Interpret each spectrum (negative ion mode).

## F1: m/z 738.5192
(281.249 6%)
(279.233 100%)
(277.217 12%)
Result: Tentative formulas, best first: C41H72NO10-, score 0.46. Observed at 11.0 min. CE 30.

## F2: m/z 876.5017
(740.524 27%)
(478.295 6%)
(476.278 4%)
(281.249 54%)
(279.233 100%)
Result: Best ion formula, uncertain: C45H76NNaO12P-. This ion alone may not settle the call. Estimated probability 0.80. Observed at 11.0 min. CE 30.
Annotated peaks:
279.233 = C18H31O2-
281.249 = C18H33O2-

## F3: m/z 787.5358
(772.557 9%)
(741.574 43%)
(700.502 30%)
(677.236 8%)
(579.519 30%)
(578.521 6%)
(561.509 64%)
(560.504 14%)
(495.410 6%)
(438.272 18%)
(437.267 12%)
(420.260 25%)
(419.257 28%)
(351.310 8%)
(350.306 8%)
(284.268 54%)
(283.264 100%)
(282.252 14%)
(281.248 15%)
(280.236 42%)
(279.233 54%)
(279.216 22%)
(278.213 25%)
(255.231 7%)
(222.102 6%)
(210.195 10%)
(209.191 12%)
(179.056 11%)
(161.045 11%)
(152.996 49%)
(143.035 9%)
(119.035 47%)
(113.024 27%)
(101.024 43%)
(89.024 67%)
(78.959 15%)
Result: The ion is C42H77NO10P-. Class: Glycerophospholipids. What was isolated is the M+1 isotope of that ion. Estimated probability 0.96. The spectrum may be mixed. Observed at 11.0 min. CE 30.

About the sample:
Species: Helicoverpa armigera
Mass spectrometer: Thermo Fusion Tribrid Orbitrap
This injection: time: late response (48 h); material: whole larvae; method: negative mode; treatment: artificial diet with rCanPI-7 protease inhibitor; medium: artificial diet; chromatography: Reversed phase; ACQUITY UPLC HSS T3 (100 x 2.1mm,1.8um)
Data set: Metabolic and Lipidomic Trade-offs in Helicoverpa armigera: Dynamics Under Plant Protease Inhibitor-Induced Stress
